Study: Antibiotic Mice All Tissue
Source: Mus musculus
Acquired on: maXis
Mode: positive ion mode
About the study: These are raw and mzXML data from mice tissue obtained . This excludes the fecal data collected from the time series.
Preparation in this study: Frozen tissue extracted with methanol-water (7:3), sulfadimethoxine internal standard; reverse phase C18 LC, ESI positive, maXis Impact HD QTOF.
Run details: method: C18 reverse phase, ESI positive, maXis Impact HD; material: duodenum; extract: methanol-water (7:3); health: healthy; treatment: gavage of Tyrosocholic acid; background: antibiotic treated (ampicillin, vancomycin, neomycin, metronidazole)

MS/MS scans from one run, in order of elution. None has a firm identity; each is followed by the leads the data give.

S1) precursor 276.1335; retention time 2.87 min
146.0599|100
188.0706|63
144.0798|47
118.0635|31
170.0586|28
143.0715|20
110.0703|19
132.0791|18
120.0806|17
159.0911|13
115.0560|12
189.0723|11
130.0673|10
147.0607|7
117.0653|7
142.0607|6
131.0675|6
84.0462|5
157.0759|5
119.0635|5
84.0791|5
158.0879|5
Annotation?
[M+H]+ of C14H17N3O3; a weak lead is Alanyl-tryptophan, CC(N)C(=O)NC(Cc1c[nH]c2ccccc12)C(=O)O or something close to it.
Structure candidates for C14H17N3O3 [M+H]+, most likely first: Alanyl-tryptophan, CC(N)C(=O)NC(Cc1c[nH]c2ccccc12)C(=O)O, p=67% | other, p=33%
Fragment ions: m/z 188.0706 C11H10NO2+ loss of C3H8N2O | m/z 159.0911 C10H11N2+ | m/z 157.0759 C10H9N2+ | m/z 146.0599 C9H8NO+ | m/z 144.0798 C10H10N+ | m/z 142.0607 C5H8N3O2+ | m/z 120.0806 C8H10N+ | m/z 117.0653 C4H9N2O2+ | m/z 110.0703 C5H8N3+

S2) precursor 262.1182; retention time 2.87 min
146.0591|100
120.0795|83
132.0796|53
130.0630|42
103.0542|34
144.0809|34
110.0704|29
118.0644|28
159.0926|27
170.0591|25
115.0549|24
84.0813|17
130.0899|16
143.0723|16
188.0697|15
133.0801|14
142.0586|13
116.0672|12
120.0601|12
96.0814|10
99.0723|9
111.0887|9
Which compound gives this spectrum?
Best ion formula, uncertain: C13H16N3O3+. Likely class: Carboxylic acids and derivatives.
Structure candidates for C13H15N3O3 [M+H]+, most likely first: Glycyl-tryptophan, NCC(=O)NC(Cc1c[nH]c2ccccc12)C(=O)O, p=40% | 3-(1H-indol-3-yl)-2-(methylcarbamoylamino)propanoic acid, CNC(=O)NC(Cc1c[nH]c2ccccc12)C(=O)O, p=7% | Trp-gly, NC(Cc1c[nH]c2ccccc12)C(=O)NCC(=O)O, p=3% | other, p=50%
Fragment ions: m/z 188.0697 C11H10NO2+ loss of C2H6N2O | m/z 170.0591 C11H8NO+ loss of C2H8N2O2 | m/z 146.0591 C9H8NO+ | m/z 144.0809 C10H10N+ | m/z 143.0723 C10H9N+• | m/z 132.0796 C9H10N+ | m/z 118.0644 C8H8N+ | m/z 115.0549 C9H7+ | m/z 110.0704 C5H8N3+ | m/z 103.0542 C8H7+ | m/z 96.0814 C6H10N+ | m/z 84.0813 C5H10N+

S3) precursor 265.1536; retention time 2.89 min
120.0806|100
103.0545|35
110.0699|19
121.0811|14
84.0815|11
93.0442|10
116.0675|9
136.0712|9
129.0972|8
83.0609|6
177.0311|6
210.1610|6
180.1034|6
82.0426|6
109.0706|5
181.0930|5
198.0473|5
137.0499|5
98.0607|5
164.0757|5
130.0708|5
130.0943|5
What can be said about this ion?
[M+H]+ of C14H20N2O3; a weak lead is Phenylalanylvaline, CC(C)C(NC(=O)C(N)Cc1ccccc1)C(=O)O or something close to it.
Structure candidates for C14H20N2O3 [M+H]+, most likely first: Phenylalanylvaline, CC(C)C(NC(=O)C(N)Cc1ccccc1)C(=O)O, p=16% | other, p=84%
Fragment ions: m/z 120.0806 C8H10N+ | m/z 103.0545 C8H7+ | m/z 98.0607 C5H8NO+ | m/z 93.0442 C5H5N2+ | m/z 84.0815 C5H10N+ | m/z 83.0609 C4H7N2+

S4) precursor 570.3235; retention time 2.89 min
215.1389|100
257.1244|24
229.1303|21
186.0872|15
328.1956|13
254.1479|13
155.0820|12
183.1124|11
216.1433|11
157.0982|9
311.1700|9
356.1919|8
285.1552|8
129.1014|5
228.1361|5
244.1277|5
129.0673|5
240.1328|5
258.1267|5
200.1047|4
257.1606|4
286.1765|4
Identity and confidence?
C25H44N7O8+; most likely C25H43N7O8 as [M+H]+. No structure assigned.
Fragment ions: m/z 356.1919 C15H26N5O5+ | m/z 257.1606 C11H21N4O3+ | m/z 229.1303 C9H17N4O3+ | m/z 215.1389 C10H19N2O3+ | m/z 186.0872 C7H12N3O3+ | m/z 183.1124 C9H15N2O2+ | m/z 155.0820 C7H11N2O2+

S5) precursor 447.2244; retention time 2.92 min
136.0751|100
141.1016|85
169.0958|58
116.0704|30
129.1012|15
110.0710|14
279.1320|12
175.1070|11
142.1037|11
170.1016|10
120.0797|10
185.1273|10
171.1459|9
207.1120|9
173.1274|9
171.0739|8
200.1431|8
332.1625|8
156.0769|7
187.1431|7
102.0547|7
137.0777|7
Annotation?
Fragments with one fitting formula: 116.0704 C5H10NO2+, 102.0547 C4H8NO2+. No confident formula. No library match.

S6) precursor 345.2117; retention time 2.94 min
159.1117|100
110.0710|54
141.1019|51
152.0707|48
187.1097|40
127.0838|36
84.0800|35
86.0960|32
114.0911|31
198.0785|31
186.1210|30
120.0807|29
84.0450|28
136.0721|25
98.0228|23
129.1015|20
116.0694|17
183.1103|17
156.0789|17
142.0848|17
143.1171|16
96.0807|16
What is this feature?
Fragments with one fitting formula: 152.0707 C8H10NO2+, 120.0807 C8H10N+, 98.0228 C4H4NO2+, 96.0807 C6H10N+, 86.0960 C5H12N+, 84.0800 C5H10N+, 84.0450 C4H6NO+. Possible markers: 120.0807 (phenylalanine immonium), 86.0960 (leucine or isoleucine immonium), 84.0800 (lysine or pipecolate immonium). No confident formula. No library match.

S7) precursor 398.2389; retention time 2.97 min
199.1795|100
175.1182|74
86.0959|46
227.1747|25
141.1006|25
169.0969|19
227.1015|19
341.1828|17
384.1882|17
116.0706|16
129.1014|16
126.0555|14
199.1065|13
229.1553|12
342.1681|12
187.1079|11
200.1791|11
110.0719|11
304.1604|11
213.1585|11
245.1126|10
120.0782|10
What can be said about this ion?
Fragments with one fitting formula: 126.0555 C6H8NO2+, 116.0706 C5H10NO2+, 86.0959 C5H12N+. Possible markers: 86.0959 (leucine or isoleucine immonium). No confident formula. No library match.

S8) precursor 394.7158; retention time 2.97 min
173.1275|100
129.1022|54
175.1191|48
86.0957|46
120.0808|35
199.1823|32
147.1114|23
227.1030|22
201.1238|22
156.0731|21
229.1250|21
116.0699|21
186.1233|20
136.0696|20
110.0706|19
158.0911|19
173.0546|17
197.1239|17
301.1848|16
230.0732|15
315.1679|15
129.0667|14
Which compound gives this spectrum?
Fragments with one fitting formula: 173.0546 C6H9N2O4+, 120.0808 C8H10N+, 116.0699 C5H10NO2+, 110.0706 C5H8N3+, 86.0957 C5H12N+. Possible markers: 120.0808 (phenylalanine immonium), 110.0706 (histidine immonium), 86.0957 (leucine or isoleucine immonium). No confident formula. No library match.

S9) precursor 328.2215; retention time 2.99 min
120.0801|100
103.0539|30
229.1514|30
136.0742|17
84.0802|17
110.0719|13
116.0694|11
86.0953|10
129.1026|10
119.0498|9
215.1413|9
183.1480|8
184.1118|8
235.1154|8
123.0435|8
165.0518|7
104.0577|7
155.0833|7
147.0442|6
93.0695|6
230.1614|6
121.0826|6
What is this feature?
C16H30N3O4+; most likely C16H29N3O4 as [M+H]+. No structure assigned. This scan alone may not settle the call.
Structure candidates for C16H29N3O4 [M+H]+, most likely first: Ile-Pro-Val, CCC(C)C(N)C(=O)N1CCCC1C(=O)NC(C(=O)O)C(C)C, p=13% | Ile-Val-Pro, CCC(C)C(N)C(=O)NC(C(=O)N1CCCC1C(=O)O)C(C)C, p=6% | Leu-Pro-Val, CC(C)CC(N)C(=O)N1CCCC1C(=O)NC(C(=O)O)C(C)C, p=3% | other, p=78%
Fragment ions: m/z 184.1118 C13H14N+ | m/z 183.1480 C10H19N2O+ | m/z 147.0442 C9H7O2+ | m/z 123.0435 C7H7O2+ | m/z 120.0801 C8H10N+ | m/z 119.0498 C8H7O+ | m/z 110.0719 C5H8N3+ | m/z 103.0539 C8H7+ | m/z 93.0695 C7H9+ | m/z 86.0953 C5H12N+ | m/z 84.0802 C5H10N+

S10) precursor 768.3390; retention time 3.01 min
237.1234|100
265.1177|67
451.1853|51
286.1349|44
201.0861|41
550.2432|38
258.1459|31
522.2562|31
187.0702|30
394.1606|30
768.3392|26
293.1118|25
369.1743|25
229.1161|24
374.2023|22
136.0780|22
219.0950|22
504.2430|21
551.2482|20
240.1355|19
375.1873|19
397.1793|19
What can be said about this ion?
C33H50N7O14+; most likely C33H49N7O14 as [M+H]+. No structure assigned.
Structure candidates for C33H49N7O14 [M+H]+, most likely first: CC(NC(=O)C(CCC(=O)O)NC(=O)C(NC(=O)CNC(=O)C(CCC(=O)O)NC(=O)C(Cc1ccc(O)cc1)NC(=O)C(N)C(C)O)C(C)C)C(=O)O (in silico), p=19% | other, p=81%
Fragment ions: m/z 768.3392 C33H50N7O14+ (precursor) | m/z 293.1118 C14H17N2O5+ | m/z 237.1234 C12H17N2O3+ | m/z 229.1161 C8H15N5O3+• | m/z 201.0861 C8H13N2O4+ | m/z 187.0702 C7H11N2O4+

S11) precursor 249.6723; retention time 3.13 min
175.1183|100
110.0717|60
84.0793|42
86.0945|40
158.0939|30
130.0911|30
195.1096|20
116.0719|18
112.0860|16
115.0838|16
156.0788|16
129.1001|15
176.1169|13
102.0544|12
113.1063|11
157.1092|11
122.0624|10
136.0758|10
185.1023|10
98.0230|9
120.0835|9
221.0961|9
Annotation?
No confident formula. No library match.

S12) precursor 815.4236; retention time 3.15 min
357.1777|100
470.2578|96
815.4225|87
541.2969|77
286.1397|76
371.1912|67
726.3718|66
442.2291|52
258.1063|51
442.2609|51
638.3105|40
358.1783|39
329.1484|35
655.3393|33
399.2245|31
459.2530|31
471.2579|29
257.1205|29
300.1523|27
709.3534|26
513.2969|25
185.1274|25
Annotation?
Best ion formula, uncertain: C34H59N10O13+.
Fragment ions: m/z 815.4225 C34H59N10O13+ (precursor) | m/z 709.3534 C31H49N8O11+ | m/z 185.1274 C9H17N2O2+

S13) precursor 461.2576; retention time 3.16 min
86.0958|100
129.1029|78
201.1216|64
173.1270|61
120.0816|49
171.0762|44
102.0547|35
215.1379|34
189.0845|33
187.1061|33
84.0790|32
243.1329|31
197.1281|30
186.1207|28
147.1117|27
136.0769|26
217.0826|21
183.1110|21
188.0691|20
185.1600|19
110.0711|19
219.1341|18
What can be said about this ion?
Fragments with one fitting formula: 147.1117 C6H15N2O2+, 120.0816 C8H10N+, 102.0547 C4H8NO2+, 86.0958 C5H12N+. Possible markers: 120.0816 (phenylalanine immonium), 86.0958 (leucine or isoleucine immonium). No confident formula. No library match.

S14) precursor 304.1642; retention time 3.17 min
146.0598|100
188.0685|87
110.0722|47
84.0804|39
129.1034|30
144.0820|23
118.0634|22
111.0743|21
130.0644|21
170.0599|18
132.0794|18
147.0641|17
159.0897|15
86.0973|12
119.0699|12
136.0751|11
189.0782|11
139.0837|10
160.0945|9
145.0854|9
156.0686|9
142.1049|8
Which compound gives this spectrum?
[M+H]+ of C16H21N3O3; a weak lead is Val-trp, CC(C)C(N)C(=O)NC(Cc1c[nH]c2ccccc12)C(=O)O or something close to it.
Structure candidates for C16H21N3O3 [M+H]+, most likely first: Val-trp, CC(C)C(N)C(=O)NC(Cc1c[nH]c2ccccc12)C(=O)O, p=37% | 2-(2-aminopentanoylamino)-3-(1H-indol-3-yl)propanoic acid, CCCC(N)C(=O)NC(Cc1c[nH]c2ccccc12)C(=O)O, p=4% | other, p=59%
Fragment ions: m/z 189.0782 C11H11NO2+• | m/z 170.0599 C11H8NO+ | m/z 146.0598 C9H8NO+ | m/z 136.0751 C8H10NO+ | m/z 130.0644 C9H8N+ | m/z 119.0699 C5H11O3+ | m/z 86.0973 C5H12N+ | m/z 84.0804 C5H10N+

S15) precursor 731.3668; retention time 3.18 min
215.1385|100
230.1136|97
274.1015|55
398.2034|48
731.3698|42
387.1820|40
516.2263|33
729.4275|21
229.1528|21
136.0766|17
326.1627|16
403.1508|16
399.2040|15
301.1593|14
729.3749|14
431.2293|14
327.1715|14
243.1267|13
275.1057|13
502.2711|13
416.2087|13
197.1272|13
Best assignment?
Fragments with one fitting formula: 136.0766 C8H10NO+. Possible markers: 136.0766 (tyrosine immonium). No confident formula. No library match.

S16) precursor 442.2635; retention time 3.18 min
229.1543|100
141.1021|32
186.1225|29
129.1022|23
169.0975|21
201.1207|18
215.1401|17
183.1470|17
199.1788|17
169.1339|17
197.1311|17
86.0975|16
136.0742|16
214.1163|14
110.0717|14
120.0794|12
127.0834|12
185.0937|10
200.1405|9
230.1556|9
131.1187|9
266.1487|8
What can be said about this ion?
C20H36N5O6+; most likely C20H35N5O6 as [M+H]+. No structure assigned.
Structure candidates for C20H35N5O6 [M+H]+, most likely first: CCC(C)C(NC(=O)C1CCCN1C(=O)C(NC(=O)C(N)CC(N)=O)C(C)C)C(=O)O (in silico), p=11% | CC(C)CC(NC(=O)C1CCCN1C(=O)C(NC(=O)C(N)CC(N)=O)C(C)C)C(=O)O (in silico), p=7% | other, p=82%
Fragment ions: m/z 266.1487 C13H20N3O3+ | m/z 229.1543 C11H21N2O3+ | m/z 215.1401 C10H19N2O3+ | m/z 197.1311 C15H17+ | m/z 186.1225 C8H16N3O2+ | m/z 185.0937 C11H11N3+• | m/z 169.1339 C9H17N2O+ | m/z 169.0975 C8H13N2O2+ | m/z 141.1021 C7H13N2O+ | m/z 136.0742 C6H8N4+• | m/z 131.1187 C6H15N2O+ | m/z 110.0717 C5H8N3+

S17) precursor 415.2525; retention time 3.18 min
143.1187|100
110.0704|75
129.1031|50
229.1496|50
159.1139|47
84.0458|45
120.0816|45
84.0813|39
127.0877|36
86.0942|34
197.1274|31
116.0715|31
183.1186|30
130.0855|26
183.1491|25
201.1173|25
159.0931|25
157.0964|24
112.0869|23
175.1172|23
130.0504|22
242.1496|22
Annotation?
Fragments with one fitting formula: 143.1187 C7H15N2O+, 130.0504 C5H8NO3+, 120.0816 C8H10N+, 116.0715 C5H10NO2+, 110.0704 C5H8N3+, 84.0813 C5H10N+. Possible markers: 120.0816 (phenylalanine immonium), 110.0704 (histidine immonium), 84.0813 (lysine or pipecolate immonium). No confident formula. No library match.

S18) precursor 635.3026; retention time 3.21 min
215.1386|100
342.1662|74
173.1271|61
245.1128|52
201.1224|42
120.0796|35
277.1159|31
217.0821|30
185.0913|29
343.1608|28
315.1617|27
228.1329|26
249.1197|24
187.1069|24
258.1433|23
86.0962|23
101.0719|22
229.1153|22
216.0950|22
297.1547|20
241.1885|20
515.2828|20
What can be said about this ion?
Fragments with one fitting formula: 86.0962 C5H12N+. Possible markers: 86.0962 (leucine or isoleucine immonium). No confident formula. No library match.

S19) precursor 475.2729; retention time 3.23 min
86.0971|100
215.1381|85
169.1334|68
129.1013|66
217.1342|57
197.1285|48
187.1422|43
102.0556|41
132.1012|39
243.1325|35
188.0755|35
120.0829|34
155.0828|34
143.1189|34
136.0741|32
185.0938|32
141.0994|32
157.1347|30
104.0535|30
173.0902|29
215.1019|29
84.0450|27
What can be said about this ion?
Fragments with one fitting formula: 102.0556 C4H8NO2+, 86.0971 C5H12N+, 84.0450 C4H6NO+. Possible markers: 86.0971 (leucine or isoleucine immonium), 84.0450 (glutamate or glutamine fragment). No confident formula. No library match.

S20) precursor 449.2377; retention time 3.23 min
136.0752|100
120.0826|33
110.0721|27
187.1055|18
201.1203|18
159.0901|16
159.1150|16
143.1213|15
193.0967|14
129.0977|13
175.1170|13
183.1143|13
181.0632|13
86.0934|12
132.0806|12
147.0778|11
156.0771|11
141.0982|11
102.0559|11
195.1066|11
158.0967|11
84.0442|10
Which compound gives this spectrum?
Fragments with one fitting formula: 158.0967 C11H12N+, 132.0806 C9H10N+, 84.0442 C4H6NO+. No confident formula. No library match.

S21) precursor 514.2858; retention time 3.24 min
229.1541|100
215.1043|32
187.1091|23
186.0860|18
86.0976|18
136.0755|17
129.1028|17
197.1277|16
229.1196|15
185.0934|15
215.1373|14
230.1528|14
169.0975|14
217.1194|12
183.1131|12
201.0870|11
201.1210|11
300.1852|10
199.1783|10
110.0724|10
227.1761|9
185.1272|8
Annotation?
No confident formula. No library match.

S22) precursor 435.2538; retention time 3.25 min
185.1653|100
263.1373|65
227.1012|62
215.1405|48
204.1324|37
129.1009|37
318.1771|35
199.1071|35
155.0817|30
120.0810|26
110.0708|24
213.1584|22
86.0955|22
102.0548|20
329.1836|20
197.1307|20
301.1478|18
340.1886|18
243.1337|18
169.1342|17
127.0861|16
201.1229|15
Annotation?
Fragments with one fitting formula: 169.1342 C9H17N2O+, 120.0810 C8H10N+, 110.0708 C5H8N3+, 102.0548 C4H8NO2+, 86.0955 C5H12N+. Possible markers: 120.0810 (phenylalanine immonium), 110.0708 (histidine immonium), 86.0955 (leucine or isoleucine immonium). No confident formula. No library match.
